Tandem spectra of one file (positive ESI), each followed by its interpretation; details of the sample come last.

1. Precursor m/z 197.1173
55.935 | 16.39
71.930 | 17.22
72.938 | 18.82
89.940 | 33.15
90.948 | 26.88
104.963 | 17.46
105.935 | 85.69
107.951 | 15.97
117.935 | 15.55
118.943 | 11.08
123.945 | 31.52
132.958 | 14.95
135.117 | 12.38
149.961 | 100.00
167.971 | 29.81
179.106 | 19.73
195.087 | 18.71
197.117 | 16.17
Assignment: Losses from the precursor: H2O to 179.106. Best ion formula, uncertain: C11H17O3+. Some main peaks are unassigned, so the spectrum may be mixed. Retention 15.3 min.

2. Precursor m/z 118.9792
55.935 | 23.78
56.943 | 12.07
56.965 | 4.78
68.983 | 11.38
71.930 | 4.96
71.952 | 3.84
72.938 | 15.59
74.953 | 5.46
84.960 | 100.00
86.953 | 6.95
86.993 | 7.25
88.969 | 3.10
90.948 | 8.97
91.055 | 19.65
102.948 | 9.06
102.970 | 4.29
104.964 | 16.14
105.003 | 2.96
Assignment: Likely inorganic or metal-containing ion. Retention 15.2 min.

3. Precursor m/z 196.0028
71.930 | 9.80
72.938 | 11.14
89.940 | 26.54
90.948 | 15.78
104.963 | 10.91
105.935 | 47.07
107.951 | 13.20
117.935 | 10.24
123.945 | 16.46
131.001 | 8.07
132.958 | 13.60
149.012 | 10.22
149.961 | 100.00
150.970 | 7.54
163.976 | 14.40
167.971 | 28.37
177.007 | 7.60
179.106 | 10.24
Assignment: Likely inorganic or metal-containing ion. Retention 15.2 min.

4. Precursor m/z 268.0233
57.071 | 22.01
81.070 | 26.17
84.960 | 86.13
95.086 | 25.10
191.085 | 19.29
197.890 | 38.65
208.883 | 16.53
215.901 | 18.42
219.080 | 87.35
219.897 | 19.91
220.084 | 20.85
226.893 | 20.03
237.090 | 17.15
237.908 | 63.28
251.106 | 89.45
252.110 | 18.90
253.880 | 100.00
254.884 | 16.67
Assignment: No confident formula. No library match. Retention 15.3 min.

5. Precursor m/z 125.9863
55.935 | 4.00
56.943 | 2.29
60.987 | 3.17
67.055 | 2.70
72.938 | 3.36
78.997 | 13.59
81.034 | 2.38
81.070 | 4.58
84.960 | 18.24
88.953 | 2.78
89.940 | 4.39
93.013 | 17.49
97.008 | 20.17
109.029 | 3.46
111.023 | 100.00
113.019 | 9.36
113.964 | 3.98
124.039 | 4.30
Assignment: Probably not a sample metabolite as such: calcium adduct ion, CaC3H4NO2+. Retention 15.2 min.

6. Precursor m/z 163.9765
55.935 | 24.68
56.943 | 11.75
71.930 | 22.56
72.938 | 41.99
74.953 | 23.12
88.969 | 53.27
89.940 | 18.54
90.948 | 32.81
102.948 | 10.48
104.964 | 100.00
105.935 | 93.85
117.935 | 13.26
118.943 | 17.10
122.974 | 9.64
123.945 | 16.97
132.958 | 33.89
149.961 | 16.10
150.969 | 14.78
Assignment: Likely inorganic or metal-containing ion. Retention 15.2 min.

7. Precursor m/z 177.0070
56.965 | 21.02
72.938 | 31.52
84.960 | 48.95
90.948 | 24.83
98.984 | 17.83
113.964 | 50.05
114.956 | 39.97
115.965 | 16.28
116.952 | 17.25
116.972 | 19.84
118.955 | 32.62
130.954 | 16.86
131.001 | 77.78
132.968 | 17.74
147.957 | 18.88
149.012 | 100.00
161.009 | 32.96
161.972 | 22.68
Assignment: Likely inorganic or metal-containing ion. Retention 15.2 min.

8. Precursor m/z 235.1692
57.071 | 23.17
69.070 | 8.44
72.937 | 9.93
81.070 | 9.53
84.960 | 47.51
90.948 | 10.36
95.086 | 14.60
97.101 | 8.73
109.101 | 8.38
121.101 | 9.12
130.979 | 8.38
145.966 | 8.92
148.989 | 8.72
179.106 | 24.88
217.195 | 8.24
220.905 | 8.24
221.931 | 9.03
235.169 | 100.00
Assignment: Losses from the precursor: C4H8 to 179.106. The ion is C15H23O2+. Retention 15.2 min.

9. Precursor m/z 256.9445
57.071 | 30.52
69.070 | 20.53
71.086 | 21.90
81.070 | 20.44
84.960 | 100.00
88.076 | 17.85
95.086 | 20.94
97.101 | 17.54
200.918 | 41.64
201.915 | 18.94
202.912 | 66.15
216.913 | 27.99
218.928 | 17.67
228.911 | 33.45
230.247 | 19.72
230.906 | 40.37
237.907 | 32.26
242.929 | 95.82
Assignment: No confident formula. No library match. Retention 15.2 min.

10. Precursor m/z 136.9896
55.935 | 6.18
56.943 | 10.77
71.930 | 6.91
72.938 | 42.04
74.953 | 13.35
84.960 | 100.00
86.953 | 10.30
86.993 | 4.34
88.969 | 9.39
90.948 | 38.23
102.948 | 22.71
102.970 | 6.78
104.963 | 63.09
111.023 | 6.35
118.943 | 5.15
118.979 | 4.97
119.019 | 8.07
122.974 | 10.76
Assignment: Likely inorganic or metal-containing ion. Retention 15.2 min.

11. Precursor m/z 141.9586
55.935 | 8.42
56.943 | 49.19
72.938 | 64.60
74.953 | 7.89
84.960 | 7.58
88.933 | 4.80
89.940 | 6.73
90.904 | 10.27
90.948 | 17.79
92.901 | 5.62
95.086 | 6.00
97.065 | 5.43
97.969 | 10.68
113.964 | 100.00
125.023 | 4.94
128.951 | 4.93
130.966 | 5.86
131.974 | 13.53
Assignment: Likely inorganic or metal-containing ion. Retention 15.2 min.

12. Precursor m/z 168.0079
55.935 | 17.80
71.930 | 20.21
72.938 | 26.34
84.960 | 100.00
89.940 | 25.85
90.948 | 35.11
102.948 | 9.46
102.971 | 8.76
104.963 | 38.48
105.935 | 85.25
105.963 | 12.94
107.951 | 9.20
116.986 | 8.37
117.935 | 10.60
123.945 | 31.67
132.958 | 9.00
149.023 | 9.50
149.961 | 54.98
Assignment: Likely inorganic or metal-containing ion. Retention 15.2 min.

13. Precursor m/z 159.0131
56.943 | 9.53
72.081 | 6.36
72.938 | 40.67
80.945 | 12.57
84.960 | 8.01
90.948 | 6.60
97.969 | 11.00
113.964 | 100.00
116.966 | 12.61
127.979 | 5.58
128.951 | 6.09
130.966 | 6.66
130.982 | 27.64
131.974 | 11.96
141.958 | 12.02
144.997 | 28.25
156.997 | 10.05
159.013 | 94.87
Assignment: Likely inorganic or metal-containing ion. Retention 15.3 min.

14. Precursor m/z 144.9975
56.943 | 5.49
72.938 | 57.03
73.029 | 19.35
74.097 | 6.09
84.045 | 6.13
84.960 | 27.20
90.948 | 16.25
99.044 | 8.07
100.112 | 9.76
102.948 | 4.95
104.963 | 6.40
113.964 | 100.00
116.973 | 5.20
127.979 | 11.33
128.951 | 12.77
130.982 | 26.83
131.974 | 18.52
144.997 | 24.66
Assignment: Likely inorganic or metal-containing ion. Retention 15.3 min.

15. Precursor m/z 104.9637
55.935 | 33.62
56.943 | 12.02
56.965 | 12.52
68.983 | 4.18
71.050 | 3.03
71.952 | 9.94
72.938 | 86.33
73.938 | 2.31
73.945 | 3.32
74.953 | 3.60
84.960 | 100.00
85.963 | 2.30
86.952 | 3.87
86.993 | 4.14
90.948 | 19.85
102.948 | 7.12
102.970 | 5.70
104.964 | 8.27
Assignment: Likely inorganic or metal-containing ion. Retention 15.2 min.

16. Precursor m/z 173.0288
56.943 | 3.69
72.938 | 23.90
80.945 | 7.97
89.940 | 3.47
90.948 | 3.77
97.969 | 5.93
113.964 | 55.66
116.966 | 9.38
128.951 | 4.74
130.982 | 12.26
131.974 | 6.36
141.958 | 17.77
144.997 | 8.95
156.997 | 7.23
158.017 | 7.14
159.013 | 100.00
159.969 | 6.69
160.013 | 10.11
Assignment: Likely inorganic or metal-containing ion. Retention 15.2 min.

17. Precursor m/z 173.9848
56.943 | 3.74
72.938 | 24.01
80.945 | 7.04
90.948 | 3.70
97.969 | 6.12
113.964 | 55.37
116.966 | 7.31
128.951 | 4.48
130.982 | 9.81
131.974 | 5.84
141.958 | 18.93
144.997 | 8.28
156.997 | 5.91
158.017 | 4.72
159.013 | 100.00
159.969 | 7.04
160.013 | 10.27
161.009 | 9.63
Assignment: Likely inorganic or metal-containing ion. Retention 15.3 min.

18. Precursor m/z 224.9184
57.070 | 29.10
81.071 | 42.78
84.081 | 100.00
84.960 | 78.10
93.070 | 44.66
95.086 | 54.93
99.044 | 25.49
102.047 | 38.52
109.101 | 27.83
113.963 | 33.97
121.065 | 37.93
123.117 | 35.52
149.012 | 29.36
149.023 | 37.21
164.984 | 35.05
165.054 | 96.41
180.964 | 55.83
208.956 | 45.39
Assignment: No confident formula. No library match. Retention 15.2 min.

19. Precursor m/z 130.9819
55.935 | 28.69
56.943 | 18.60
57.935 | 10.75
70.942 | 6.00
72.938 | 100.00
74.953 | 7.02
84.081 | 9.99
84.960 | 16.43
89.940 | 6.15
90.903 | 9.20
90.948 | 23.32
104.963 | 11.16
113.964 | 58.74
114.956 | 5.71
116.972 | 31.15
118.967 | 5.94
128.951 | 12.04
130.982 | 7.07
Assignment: Likely inorganic or metal-containing ion. Retention 15.2 min.

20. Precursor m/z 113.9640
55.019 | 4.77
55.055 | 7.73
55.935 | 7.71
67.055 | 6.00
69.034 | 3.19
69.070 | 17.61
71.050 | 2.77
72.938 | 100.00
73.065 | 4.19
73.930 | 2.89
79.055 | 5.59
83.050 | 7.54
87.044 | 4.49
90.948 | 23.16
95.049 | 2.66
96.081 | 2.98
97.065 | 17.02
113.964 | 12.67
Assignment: Probably not a sample metabolite as such: iron adduct ion, FeC2H4NO+. Retention 15.2 min.

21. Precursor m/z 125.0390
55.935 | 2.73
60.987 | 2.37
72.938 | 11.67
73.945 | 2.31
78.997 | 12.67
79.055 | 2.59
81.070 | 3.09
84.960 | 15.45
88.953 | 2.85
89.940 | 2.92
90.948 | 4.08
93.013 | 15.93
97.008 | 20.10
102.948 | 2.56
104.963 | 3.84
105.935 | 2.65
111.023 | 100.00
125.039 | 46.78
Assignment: Losses from the precursor: C2H4 to 97.008, CH4O to 93.013, C2H6O to 78.997. No confident formula. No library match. Retention 15.3 min.

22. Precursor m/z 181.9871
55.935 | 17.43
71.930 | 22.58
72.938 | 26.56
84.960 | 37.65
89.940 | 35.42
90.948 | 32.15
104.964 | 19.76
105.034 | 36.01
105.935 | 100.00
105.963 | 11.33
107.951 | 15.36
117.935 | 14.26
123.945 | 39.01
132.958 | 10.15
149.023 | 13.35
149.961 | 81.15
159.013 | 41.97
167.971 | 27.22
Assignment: Likely inorganic or metal-containing ion. Retention 15.2 min.

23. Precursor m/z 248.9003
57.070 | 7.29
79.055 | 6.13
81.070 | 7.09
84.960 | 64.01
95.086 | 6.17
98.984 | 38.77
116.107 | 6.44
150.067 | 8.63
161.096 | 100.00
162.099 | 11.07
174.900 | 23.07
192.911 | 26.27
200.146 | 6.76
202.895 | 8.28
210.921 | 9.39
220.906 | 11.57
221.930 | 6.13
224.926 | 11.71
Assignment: Likely inorganic or metal-containing ion. Retention 15.2 min.

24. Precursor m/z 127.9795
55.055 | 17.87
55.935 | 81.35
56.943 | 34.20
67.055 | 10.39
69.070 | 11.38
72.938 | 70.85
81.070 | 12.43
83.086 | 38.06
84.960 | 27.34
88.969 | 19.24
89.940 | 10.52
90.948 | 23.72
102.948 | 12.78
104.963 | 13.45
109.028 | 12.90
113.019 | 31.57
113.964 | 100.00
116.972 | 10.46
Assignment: Probably not a sample metabolite as such: iron adduct ion, FeC3H6NO+. Retention 15.2 min.

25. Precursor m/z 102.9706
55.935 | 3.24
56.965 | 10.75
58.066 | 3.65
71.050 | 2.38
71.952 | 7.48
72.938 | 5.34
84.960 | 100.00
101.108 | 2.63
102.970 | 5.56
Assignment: Likely inorganic or metal-containing ion. Retention 15.3 min.

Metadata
Species: Nelumbo nucifera
Acquired on: Q Exactive
Study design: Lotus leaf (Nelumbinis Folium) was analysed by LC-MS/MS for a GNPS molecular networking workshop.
Run details: method: Q Exactive; material: leaf
Project: Workshop molecular network
Keywords: Lotus leaf (Nelumbinis Folium), GNPS
